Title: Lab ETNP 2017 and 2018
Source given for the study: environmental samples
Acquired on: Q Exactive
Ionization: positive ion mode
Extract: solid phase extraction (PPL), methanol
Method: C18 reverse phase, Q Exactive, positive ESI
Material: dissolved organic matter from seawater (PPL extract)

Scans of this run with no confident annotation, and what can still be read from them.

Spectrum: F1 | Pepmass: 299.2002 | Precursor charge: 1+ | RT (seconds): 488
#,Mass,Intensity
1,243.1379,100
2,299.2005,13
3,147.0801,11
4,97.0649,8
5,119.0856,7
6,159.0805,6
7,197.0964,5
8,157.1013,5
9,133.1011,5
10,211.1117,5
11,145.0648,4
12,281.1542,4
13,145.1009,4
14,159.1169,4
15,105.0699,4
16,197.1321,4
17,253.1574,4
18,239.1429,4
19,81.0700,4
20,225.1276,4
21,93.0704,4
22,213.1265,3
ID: Best ion formula, uncertain: C20H27O2+.
Ranked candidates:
  Cafestol, CC12CCc3occc3C1CCC13CC(CCC12)C(O)(CO)C3 as [M+H-H2O]+ (0.06)
  C=CC1(C)C=C2CCC3C(C)(C)C(=O)CCC3(C)C2=CC1=O as [M+H]+ (0.04)
  none of these (0.90)
Peak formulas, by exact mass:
  97.0649: C6H9O+
  105.0699: C8H9+ (loss of C12H18O2)
  119.0856: C9H11+ (loss of C11H16O2)
  133.1011: C10H13+ (loss of C10H14O2)
  145.0648: C10H9O+ (loss of C10H18O)
  145.1009: C11H13+ (loss of C9H14O2)
  147.0801: C10H11O+ (loss of C10H16O)
  157.1013: C12H13+ (loss of C8H14O2)
  159.0805: C11H11O+ (loss of C9H16O)
  159.1169: C12H15+ (loss of C8H12O2)
  197.0964: C14H13O+ (loss of C6H14O)
  197.1321: C15H17+ (loss of C5H10O2)
  211.1117: C15H15O+ (loss of C5H12O)
  243.1379: C16H19O2+ (loss of C4H8)
  299.2005: C20H27O2+ precursor

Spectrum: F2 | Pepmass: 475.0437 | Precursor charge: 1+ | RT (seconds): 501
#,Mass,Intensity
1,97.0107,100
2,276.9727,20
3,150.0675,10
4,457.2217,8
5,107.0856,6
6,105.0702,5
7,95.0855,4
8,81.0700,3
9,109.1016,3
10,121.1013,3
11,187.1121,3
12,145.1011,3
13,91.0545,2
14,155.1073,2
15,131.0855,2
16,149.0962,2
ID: Fragments with one fitting formula: 107.0856 C8H11+, 105.0702 C8H9+. No formula scored well. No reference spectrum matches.

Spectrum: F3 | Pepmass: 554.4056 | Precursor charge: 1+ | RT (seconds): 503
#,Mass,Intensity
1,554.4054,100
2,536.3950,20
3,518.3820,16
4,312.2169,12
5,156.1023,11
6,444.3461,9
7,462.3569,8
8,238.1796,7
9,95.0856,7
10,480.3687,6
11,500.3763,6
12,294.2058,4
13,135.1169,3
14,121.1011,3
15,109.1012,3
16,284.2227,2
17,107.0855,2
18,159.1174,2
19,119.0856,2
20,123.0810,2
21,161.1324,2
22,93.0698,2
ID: C31H56NO7+; most likely C31H55NO7 as [M+H]+. No structure assigned.
Peak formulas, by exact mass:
  93.0698: C7H9+
  95.0856: C7H11+
  107.0855: C8H11+
  109.1012: C8H13+
  119.0856: C9H11+
  121.1011: C9H13+
  123.0810: C8H11O+
  135.1169: C10H15+
  156.1023: C8H14NO2+
  159.1174: C12H15+
  161.1324: C12H17+
  238.1796: C14H24NO2+
  284.2227: C16H30NO3+
  294.2058: C17H28NO3+
  312.2169: C17H30NO4+
  444.3461: C28H46NO3+ (loss of C3H10O4)
  462.3569: C28H48NO4+ (loss of C3H8O3)
  480.3687: C28H50NO5+ (loss of C3H6O2)
  536.3950: C31H54NO6+ (loss of H2O)
  554.4054: C31H56NO7+ precursor

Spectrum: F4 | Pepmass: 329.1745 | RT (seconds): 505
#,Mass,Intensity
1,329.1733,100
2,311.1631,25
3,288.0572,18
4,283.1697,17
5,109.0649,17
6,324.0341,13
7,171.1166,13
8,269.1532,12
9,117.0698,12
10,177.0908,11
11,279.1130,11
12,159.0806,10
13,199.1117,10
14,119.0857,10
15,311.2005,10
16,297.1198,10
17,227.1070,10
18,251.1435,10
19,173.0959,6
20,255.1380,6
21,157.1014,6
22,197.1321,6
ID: Ion formula C20H25O4+; adduct and structure open.
Peak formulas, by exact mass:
  109.0649: C7H9O+
  117.0698: C9H9+
  119.0857: C9H11+
  157.1014: C12H13+ (loss of C8H12O4)
  159.0806: C11H11O+ (loss of C9H14O3)
  171.1166: C13H15+ (loss of C7H10O4)
  173.0959: C12H13O+ (loss of C8H12O3)
  177.0908: C11H13O2+ (loss of C9H12O2)
  197.1321: C15H17+ (loss of C5H8O4)
  199.1117: C14H15O+ (loss of C6H10O3)
  227.1070: C15H15O2+ (loss of C5H10O2)
  251.1435: C18H19O+ (loss of C2H6O3)
  255.1380: C17H19O2+ (loss of C3H6O2)
  269.1532: C18H21O2+ (loss of C2H4O2)
  283.1697: C19H23O2+ (loss of CH2O2)
  329.1733: C20H25O4+ precursor

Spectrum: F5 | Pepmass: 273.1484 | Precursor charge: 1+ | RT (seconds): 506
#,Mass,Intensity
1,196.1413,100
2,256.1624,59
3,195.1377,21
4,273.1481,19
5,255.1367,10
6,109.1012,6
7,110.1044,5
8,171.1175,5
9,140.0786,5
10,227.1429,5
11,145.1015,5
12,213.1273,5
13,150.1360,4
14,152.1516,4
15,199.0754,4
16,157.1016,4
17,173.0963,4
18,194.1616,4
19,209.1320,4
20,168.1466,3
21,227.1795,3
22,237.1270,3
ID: Ion formula C17H21O3+; adduct and structure open. A better scan would help confirm this. Some main peaks are unassigned, so the spectrum may be mixed.

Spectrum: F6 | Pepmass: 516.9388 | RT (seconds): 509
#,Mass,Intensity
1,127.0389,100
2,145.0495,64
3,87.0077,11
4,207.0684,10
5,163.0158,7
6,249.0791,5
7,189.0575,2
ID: Fragments with one fitting formula: 145.0495 C6H9O4+, 127.0389 C6H7O3+, 87.0077 C3H3O3+. No formula scored well. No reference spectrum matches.

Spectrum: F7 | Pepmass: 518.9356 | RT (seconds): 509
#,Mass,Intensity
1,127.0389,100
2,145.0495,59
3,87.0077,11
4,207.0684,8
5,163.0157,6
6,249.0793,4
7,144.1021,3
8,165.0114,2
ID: Fragments with one fitting formula: 145.0495 C6H9O4+, 127.0389 C6H7O3+, 87.0077 C3H3O3+. No formula scored well. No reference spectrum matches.

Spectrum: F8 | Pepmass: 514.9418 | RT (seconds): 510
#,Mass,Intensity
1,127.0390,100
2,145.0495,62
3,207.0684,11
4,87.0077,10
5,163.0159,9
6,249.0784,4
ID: Fragments with one fitting formula: 145.0495 C6H9O4+, 127.0390 C6H7O3+, 87.0077 C3H3O3+. No formula scored well. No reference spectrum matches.

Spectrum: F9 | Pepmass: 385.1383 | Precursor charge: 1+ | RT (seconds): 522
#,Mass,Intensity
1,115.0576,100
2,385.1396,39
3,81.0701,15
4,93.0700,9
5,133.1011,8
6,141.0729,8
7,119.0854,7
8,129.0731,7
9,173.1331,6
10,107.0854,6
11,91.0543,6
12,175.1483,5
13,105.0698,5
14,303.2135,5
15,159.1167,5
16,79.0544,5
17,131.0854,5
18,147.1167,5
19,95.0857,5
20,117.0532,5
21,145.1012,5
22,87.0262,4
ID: Fragments with one fitting formula: 159.1167 C12H15+, 133.1011 C10H13+, 119.0854 C9H11+, 107.0854 C8H11+, 105.0698 C8H9+, 93.0700 C7H9+, 91.0543 C7H7+, 81.0701 C6H9+. Formula candidates: C23H26ClOS+ (score 0.10, explains 88%). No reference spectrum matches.

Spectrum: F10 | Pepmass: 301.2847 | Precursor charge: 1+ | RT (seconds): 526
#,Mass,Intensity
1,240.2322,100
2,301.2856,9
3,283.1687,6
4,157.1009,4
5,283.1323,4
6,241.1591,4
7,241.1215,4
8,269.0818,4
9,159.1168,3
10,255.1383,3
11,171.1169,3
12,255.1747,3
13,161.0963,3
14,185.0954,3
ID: C17H37N2O2+; most likely C17H36N2O2 as [M+H]+. No structure assigned.
Ranked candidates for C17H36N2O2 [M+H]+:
  lauramidopropyl dimethylamine oxide, CCCCCCCCCCCC(=O)NCCC[N+](C)(C)[O-] (0.49)
  none of these (0.51)
Peak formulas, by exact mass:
  240.2322: C15H30NO+ (loss of C2H7NO)
  301.2856: C17H37N2O2+ precursor

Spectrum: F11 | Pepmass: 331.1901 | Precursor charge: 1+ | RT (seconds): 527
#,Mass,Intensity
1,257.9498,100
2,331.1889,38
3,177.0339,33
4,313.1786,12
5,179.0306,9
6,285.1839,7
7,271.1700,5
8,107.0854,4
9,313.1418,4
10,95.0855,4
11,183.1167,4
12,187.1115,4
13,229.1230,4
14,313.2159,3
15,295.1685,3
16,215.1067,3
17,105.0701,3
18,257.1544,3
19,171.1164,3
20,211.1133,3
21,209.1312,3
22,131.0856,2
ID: Ion formula C20H27O4+; adduct and structure open. Some main peaks are unassigned, so the spectrum may be mixed.

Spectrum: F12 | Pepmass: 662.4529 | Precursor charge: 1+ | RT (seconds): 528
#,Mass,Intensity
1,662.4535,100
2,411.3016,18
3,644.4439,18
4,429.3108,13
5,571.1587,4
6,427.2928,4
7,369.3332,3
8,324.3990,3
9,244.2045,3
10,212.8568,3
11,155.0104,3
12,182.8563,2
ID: Best ion formula, uncertain: C40H60N3O5+. A better scan would help confirm this.
Peak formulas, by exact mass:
  411.3016: C26H39N2O2+
  429.3108: C26H41N2O3+
  644.4439: C40H58N3O4+ (loss of H2O)
  662.4535: C40H60N3O5+ precursor

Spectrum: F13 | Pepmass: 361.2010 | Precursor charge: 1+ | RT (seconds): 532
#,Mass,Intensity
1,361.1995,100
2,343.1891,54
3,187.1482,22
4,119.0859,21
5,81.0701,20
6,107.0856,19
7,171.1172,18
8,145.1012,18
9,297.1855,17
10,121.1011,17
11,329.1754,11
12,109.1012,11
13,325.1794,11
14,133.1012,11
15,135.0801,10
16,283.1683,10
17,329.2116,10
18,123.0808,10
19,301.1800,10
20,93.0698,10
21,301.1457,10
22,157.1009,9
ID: Ion formula C21H29O5+; adduct and structure open.
Peak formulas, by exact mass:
  81.0701: C6H9+
  93.0698: C7H9+
  107.0856: C8H11+
  109.1012: C8H13+
  119.0859: C9H11+
  121.1011: C9H13+
  123.0808: C8H11O+
  133.1012: C10H13+
  135.0801: C9H11O+
  145.1012: C11H13+
  157.1009: C12H13+
  171.1172: C13H15+ (loss of C8H14O5)
  187.1482: C14H19+ (loss of C7H10O5)
  283.1683: C19H23O2+ (loss of C2H6O3)
  297.1855: C20H25O2+ (loss of CH2O2 + H2O)
  301.1800: C19H25O3+ (loss of C2H4O2)
  325.1794: C21H25O3+ (loss of 2 H2O)
  329.1754: C20H25O4+ (loss of CH4O)
  361.1995: C21H29O5+ precursor

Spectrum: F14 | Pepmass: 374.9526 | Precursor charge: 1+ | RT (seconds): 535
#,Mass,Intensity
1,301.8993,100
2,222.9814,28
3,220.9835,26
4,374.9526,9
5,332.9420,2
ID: Formula candidates: C16H9BrClN2O2+ (score 0.61, explains 96%). If right, neutral C16H8BrClN2O2, [M+H]+. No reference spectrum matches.

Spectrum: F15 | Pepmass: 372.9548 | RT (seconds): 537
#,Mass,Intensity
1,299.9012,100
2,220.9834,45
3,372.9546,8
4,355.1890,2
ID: C13H15Br2N2O+; most likely C13H14Br2N2O as [M+H]+. No structure assigned.
Ranked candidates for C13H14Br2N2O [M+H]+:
  N-[2-(5,6-dibromo-1H-indol-3-yl)ethyl]-N-methylacetamide, CC(=O)N(C)CCc1c[nH]c2cc(Br)c(Br)cc12 (0.30)
  N-[2-(2,6-dibromo-1H-indol-3-yl)ethyl]propanamide, CCC(=O)NCCc1c(Br)[nH]c2cc(Br)ccc12 (0.16)
  N-[2-(2,5-dibromo-1H-indol-3-yl)ethyl]propanamide, CCC(=O)NCCc1c(Br)[nH]c2ccc(Br)cc12 (0.11)
  none of these (0.43)
Peak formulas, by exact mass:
  220.9834: C10H8BrN+•
  299.9012: C10H8Br2N+ (loss of C3H7NO)
  372.9546: C13H15Br2N2O+ precursor

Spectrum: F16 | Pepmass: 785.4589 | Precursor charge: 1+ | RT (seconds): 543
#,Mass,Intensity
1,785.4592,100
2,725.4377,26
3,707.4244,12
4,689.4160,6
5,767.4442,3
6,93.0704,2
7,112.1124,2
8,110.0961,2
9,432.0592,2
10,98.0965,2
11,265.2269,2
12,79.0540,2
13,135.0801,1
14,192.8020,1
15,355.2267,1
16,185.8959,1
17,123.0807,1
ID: Mass differences fit C2H4O2 to 725.4377. Fragments with one fitting formula: 135.0801 C9H11O+, 112.1124 C7H14N+, 110.0961 C7H12N+, 98.0965 C6H12N+, 79.0540 C6H7+. No formula scored well. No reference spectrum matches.

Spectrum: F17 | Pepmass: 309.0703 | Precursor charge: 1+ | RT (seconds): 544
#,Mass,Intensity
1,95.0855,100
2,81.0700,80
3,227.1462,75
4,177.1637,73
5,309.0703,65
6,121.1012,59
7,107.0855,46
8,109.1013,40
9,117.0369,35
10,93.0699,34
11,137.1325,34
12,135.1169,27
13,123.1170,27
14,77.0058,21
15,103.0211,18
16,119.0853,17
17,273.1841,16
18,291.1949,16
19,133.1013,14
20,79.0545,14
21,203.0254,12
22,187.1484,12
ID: Fragments with one fitting formula: 107.0855 C8H11+, 95.0855 C7H11+, 93.0699 C7H9+, 81.0700 C6H9+, 79.0545 C6H7+. No formula scored well. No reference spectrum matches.

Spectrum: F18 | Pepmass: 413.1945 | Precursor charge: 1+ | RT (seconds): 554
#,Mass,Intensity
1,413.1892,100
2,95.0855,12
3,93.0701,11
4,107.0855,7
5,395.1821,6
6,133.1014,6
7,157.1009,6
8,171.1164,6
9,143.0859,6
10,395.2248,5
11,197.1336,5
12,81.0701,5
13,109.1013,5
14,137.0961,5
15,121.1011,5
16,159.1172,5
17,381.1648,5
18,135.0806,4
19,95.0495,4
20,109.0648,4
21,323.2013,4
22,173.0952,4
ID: Fragments with one fitting formula: 171.1164 C13H15+, 159.1172 C12H15+, 157.1009 C12H13+, 143.0859 C11H11+, 137.0961 C9H13O+, 135.0806 C9H11O+, 133.1014 C10H13+, 121.1011 C9H13+, 109.1013 C8H13+, 109.0648 C7H9O+, 107.0855 C8H11+, 95.0855 C7H11+, 95.0495 C6H7O+, 93.0701 C7H9+, 81.0701 C6H9+. No formula scored well. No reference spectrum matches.

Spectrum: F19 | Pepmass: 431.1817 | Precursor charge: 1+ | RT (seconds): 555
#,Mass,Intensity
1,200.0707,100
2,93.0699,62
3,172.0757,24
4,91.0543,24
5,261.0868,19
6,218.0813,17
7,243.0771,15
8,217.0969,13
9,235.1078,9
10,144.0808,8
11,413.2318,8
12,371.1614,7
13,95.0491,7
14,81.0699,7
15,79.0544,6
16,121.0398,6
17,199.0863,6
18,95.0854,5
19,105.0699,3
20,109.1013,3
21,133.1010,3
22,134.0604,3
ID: Fragments with one fitting formula: 144.0808 C10H10N+, 95.0491 C6H7O+, 93.0699 C7H9+, 91.0543 C7H7+, 81.0699 C6H9+, 79.0544 C6H7+. Commonly read as 91.0543 (benzyl or tropylium), though other structures fit. Formula candidates: C22H27N2O7+ (score 0.46, explains 96%). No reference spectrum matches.

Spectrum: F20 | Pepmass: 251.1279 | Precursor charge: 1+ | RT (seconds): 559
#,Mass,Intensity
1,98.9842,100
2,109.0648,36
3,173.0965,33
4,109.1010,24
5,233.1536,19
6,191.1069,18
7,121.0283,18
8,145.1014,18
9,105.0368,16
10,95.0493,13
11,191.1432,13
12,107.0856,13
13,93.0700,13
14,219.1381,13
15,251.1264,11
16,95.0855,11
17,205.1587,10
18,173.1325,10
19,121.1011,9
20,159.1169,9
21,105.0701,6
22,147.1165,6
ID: Ion formula C14H19O4+; adduct and structure open.
Peak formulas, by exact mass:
  93.0700: C7H9+ (loss of C7H10O4)
  95.0493: C6H7O+ (loss of C8H12O3)
  95.0855: C7H11+ (loss of C7H8O4)
  105.0701: C8H9+ (loss of C6H10O4)
  107.0856: C8H11+ (loss of C6H8O4)
  109.0648: C7H9O+ (loss of C7H10O3)
  109.1010: C8H13+ (loss of C6H6O4)
  121.0283: C7H5O2+ (loss of C7H14O2)
  121.1011: C9H13+ (loss of C5H6O4)
  145.1014: C11H13+ (loss of C3H6O4)
  147.1165: C11H15+ (loss of C3H4O4)
  159.1169: C12H15+ (loss of C2H4O4)
  173.0965: C12H13O+ (loss of C2H6O3)
  173.1325: C13H17+ (loss of CH2O4)
  191.1069: C12H15O2+ (loss of C2H4O2)
  251.1264: C14H19O4+ precursor

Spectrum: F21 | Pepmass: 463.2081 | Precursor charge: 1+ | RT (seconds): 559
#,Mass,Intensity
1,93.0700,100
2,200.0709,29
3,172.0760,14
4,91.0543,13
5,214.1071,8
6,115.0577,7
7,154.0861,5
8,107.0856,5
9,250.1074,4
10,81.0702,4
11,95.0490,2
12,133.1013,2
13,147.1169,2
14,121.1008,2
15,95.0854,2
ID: Fragments with one fitting formula: 154.0861 C8H12NO2+, 107.0856 C8H11+, 93.0700 C7H9+, 91.0543 C7H7+. Formula candidates: C23H31N2O8+ (score 0.33, explains 92%). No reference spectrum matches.

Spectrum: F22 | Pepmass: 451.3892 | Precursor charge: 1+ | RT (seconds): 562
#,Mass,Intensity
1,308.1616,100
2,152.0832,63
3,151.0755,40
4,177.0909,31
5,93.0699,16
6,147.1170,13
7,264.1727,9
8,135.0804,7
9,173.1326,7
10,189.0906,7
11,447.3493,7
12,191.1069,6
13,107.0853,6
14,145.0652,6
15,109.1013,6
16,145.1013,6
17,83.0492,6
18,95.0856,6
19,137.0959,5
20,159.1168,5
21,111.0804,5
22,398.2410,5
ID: Fragments with one fitting formula: 173.1326 C13H17+, 159.1168 C12H15+, 151.0755 C9H11O2+, 147.1170 C11H15+, 145.1013 C11H13+, 137.0959 C9H13O+, 135.0804 C9H11O+, 111.0804 C7H11O+, 109.1013 C8H13+, 107.0853 C8H11+, 95.0856 C7H11+, 93.0699 C7H9+, 83.0492 C5H7O+. No formula scored well. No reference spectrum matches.
